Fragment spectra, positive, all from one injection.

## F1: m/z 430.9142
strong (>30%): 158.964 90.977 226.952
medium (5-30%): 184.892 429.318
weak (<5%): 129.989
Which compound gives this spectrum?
Likely salt cluster ion: C6H6O12Na7+. Retention 602 s.

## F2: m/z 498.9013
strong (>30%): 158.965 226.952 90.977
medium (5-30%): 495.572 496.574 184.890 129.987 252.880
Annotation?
Likely salt cluster ion: C7H3O10F6Na6+. Retention 612 s.

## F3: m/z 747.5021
strong (>30%): 747.502 [C41H72NaO10+ (precursor)]
medium (5-30%): 251.093 744.539 745.541 269.104 [C13H17O6+] 687.480 [C39H68NaO8+ loss of C2H4O2] 205.086 635.375 [C33H56NaO10+ loss of C8H16] 226.952
weak (<5%): 575.357 [C31H52NaO8+ loss of C10H20O2] 252.095 233.082 [C13H13O4+] 688.483 223.098 [C12H15O4+] 200.953 636.378 576.359 632.411
Identity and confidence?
Tentative composition C41H72NaO10+. Retention 621 s.

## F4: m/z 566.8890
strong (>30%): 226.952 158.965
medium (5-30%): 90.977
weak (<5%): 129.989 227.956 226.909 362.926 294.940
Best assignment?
Likely inorganic or metal-containing ion. Retention 629 s.

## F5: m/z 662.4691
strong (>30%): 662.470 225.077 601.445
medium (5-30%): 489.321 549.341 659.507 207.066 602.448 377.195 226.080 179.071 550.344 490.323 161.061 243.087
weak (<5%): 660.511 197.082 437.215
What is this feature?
Tentative formulas, best first: C38H64NO8+ (score 0.14, explains 88%). Retention 630 s.

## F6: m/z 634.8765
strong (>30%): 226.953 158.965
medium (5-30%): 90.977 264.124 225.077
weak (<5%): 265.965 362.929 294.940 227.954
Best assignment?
Likely inorganic or metal-containing ion. Retention 632 s.

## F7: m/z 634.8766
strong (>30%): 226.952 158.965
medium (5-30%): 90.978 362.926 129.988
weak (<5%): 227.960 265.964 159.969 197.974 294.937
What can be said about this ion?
Likely inorganic or metal-containing ion. Retention 635 s.

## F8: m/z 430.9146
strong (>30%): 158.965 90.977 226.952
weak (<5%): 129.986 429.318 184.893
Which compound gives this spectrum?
Likely inorganic or metal-containing ion. Retention 635 s.

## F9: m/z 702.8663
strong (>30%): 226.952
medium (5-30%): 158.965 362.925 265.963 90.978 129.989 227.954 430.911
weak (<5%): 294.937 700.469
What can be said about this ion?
Likely salt cluster ion: C7H14O21P2Na9+. A better scan would help confirm this. Retention 637 s.

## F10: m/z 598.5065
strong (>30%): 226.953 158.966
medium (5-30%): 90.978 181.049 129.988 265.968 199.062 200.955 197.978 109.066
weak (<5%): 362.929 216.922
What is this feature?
Likely inorganic or metal-containing ion. Retention 641 s.

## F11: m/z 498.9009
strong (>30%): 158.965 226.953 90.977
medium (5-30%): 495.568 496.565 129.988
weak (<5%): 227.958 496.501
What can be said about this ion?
Likely salt cluster ion: C7H3O10F6Na6+. Retention 642 s.

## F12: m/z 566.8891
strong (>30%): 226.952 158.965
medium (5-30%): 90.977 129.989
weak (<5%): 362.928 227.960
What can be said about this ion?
Likely inorganic or metal-containing ion. Retention 660 s.

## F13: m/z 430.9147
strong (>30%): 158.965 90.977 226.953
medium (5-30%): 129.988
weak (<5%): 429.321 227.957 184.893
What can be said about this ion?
Likely inorganic or metal-containing ion. Retention 665 s.

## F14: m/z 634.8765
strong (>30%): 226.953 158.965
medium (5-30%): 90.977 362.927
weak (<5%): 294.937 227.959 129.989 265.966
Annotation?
Likely inorganic or metal-containing ion. Retention 665 s.

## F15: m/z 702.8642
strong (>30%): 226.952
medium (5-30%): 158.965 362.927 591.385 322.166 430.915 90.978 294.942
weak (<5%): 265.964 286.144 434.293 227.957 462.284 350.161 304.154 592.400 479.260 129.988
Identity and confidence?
Likely salt cluster ion: C7H14O21P2Na9+. Retention 667 s.

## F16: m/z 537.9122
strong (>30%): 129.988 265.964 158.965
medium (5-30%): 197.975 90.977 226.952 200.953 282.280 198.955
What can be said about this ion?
Likely inorganic or metal-containing ion. Retention 669 s.

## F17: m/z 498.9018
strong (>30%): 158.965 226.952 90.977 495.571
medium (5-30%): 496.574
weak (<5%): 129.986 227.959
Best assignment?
Likely salt cluster ion: C7H3O10F6Na6+. Retention 674 s.

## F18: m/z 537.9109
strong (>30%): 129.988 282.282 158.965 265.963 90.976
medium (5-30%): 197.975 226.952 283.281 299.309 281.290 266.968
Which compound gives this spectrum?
Likely inorganic or metal-containing ion. Retention 685 s.

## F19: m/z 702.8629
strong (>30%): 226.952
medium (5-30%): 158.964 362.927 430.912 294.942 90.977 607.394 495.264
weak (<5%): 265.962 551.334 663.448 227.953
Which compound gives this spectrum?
Likely salt cluster ion: C7H14O21P2Na9+. Retention 686 s.

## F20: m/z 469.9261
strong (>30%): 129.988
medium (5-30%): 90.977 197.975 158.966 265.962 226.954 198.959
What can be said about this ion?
Likely inorganic or metal-containing ion. Retention 686 s.

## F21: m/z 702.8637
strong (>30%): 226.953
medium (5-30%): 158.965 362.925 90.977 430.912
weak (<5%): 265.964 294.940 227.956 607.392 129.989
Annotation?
Likely salt cluster ion: C7H14O21P2Na9+. Retention 688 s.

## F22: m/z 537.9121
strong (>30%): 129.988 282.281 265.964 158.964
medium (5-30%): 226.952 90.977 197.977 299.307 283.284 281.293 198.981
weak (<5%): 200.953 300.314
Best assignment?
Likely inorganic or metal-containing ion. Retention 690 s.

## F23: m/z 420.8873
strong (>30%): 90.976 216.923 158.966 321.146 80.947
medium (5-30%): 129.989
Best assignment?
Likely inorganic or metal-containing ion. Retention 691 s.

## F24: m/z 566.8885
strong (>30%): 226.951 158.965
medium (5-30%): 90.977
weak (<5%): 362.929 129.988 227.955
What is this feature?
Likely inorganic or metal-containing ion. Retention 694 s.

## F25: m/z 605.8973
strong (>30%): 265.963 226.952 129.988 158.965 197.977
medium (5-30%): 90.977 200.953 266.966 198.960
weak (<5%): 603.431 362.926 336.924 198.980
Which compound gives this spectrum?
Likely inorganic or metal-containing ion. Retention 695 s.

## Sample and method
Listed for the study as a whole: Mus musculus, Trypanosoma cruzi
MS platform: impact
This injection: method: LC-MS C18 positive ESI, maXis Impact
Keywords: Chagas, fecal, Trypanosoma cruzi
Accession: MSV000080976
